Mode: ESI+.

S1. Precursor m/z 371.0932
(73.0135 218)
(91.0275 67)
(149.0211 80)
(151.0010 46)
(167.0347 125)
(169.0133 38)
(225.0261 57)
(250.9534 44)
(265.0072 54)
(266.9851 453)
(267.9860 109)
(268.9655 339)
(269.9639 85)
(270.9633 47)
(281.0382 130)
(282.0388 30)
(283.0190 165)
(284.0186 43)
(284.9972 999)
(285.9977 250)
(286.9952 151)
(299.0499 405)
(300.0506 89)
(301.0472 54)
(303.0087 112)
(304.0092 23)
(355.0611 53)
Reads as iron adduct ion (FeC14H23N2O6+). A better scan would help confirm this. Estimated probability 0.62. RT = 6.1 min

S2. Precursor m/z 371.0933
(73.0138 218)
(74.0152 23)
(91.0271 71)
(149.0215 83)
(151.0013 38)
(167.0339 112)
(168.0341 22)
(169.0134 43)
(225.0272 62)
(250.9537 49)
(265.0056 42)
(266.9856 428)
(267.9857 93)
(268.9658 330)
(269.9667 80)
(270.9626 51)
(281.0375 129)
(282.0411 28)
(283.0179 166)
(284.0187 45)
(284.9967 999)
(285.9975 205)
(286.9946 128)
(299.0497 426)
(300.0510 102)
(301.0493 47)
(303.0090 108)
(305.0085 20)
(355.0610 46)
Reads as iron adduct ion (FeC14H23N2O6+). A better scan would help confirm this. Estimated probability 0.62. RT = 6.2 min

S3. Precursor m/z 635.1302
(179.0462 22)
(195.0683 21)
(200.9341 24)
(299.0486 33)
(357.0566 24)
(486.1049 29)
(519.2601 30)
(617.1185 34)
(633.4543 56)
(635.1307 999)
Likely inorganic or metal-containing ion. A better scan would help confirm this. Estimated probability 0.78. RT = 6.0 min

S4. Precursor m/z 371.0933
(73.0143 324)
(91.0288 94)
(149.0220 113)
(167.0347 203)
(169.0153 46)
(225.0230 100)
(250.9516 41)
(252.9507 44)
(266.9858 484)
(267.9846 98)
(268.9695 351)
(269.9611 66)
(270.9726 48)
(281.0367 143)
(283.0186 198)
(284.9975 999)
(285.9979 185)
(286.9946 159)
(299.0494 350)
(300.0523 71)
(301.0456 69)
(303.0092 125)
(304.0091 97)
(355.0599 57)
Reads as iron adduct ion (FeC14H23N2O6+). A better scan would help confirm this. Estimated probability 0.64. RT = 5.8 min

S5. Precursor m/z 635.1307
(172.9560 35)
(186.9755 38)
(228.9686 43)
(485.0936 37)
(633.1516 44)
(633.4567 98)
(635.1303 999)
Likely inorganic or metal-containing ion. A better scan would help confirm this. Estimated probability 0.78. RT = 6.0 min

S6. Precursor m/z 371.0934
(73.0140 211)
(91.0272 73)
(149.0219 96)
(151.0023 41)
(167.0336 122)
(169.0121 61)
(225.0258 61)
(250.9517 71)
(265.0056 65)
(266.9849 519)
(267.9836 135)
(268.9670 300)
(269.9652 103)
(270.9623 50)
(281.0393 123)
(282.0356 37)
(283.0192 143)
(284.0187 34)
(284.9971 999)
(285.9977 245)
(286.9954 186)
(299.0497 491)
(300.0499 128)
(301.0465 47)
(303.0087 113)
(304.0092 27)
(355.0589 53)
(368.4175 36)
Reads as iron adduct ion (FeC14H23N2O6+). A better scan would help confirm this. Estimated probability 0.64. RT = 6.1 min

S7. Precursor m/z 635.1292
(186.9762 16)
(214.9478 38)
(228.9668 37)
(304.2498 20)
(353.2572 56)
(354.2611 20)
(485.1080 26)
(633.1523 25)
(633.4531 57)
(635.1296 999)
Likely inorganic or metal-containing ion. A better scan would help confirm this. Estimated probability 0.78. RT = 5.9 min

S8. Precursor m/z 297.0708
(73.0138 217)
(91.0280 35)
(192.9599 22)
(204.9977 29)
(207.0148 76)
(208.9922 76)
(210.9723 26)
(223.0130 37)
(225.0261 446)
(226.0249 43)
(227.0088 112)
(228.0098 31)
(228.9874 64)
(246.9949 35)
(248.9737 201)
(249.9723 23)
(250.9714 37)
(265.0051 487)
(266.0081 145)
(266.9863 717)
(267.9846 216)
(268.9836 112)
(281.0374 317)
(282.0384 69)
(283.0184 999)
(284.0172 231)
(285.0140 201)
Likely metal adduct ion. Estimated probability 0.70. RT = 5.8 min

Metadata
MS platform: impact HD
Run type: blank
Data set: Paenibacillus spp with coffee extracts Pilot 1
Keywords: Paenibacillus, Coffee
Accession: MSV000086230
